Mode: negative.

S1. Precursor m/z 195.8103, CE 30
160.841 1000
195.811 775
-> Likely inorganic or metal-containing ion. A better scan would help confirm this. (p = 0.78). Elutes at 61 s.

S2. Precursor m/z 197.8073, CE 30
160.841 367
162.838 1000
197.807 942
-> Likely inorganic or metal-containing ion. A better scan would help confirm this. (p = 0.78). Elutes at 67 s.

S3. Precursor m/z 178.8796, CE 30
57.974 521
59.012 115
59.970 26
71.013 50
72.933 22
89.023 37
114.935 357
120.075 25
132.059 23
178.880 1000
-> Likely inorganic or metal-containing ion. (p = 0.80). Elutes at 67 s.

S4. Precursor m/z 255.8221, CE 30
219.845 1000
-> Likely inorganic or metal-containing ion. A better scan would help confirm this. (p = 0.78). Elutes at 67 s.

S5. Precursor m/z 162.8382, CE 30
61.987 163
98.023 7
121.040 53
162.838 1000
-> Likely inorganic or metal-containing ion. A better scan would help confirm this. (p = 0.78). Elutes at 67 s.

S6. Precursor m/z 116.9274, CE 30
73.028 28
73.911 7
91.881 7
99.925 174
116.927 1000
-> Likely inorganic or metal-containing ion. (p = 0.65). Elutes at 68 s.

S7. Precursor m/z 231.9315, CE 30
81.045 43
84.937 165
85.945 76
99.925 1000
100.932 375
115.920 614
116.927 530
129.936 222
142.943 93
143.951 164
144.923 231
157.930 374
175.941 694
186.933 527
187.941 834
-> Likely inorganic or metal-containing ion. (p = 0.80). Elutes at 68 s.

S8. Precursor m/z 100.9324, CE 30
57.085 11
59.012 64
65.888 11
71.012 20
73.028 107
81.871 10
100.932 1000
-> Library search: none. No formula scored well. Elutes at 68 s.

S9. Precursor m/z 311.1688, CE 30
183.011 36 <C8H7O3S- loss of C9H20>
213.857 25
311.169 1000 <C17H27O3S- (precursor)>
-> C17H27O3S-; most likely C17H28O3S as [M-H]-. No structure assigned. A better scan would help confirm this. (p = 0.93). Elutes at 69 s.
Structure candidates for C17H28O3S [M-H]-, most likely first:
- 4-undecan-2-ylbenzenesulfonic acid, CCCCCCCCCC(C)c1ccc(S(=O)(=O)O)cc1 0.17
- none of these 0.83

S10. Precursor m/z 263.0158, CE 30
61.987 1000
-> Likely inorganic or metal-containing ion. A better scan would help confirm this. (p = 0.78). Elutes at 69 s.

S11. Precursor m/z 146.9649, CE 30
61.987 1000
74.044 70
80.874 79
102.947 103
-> Likely inorganic or metal-containing ion. (p = 0.65) The spectrum may be mixed. Elutes at 69 s.

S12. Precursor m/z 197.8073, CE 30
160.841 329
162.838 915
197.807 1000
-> Likely inorganic or metal-containing ion. A better scan would help confirm this. (p = 0.78). Elutes at 71 s.

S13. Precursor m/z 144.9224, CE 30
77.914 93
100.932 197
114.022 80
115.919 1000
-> Likely inorganic or metal-containing ion. (p = 0.65). Elutes at 71 s.

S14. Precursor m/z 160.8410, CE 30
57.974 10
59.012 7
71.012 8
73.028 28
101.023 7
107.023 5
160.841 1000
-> Likely inorganic or metal-containing ion. A better scan would help confirm this. (p = 0.77). Elutes at 72 s.

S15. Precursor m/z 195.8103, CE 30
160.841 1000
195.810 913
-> Likely inorganic or metal-containing ion. (p = 0.80). Elutes at 72 s.

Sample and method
Organism or sample type: Arabidopsis thaliana
Mass spectrometer: Thermo Q Exactive HF hybrid Orbitrap
Preparation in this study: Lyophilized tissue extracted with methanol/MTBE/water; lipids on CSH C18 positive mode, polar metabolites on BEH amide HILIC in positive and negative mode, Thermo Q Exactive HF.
Material: plant tissue
Method: HILIC amide, negative mode
Dataset: Arabidopsis Nit1 knockout metabolomics
Accession: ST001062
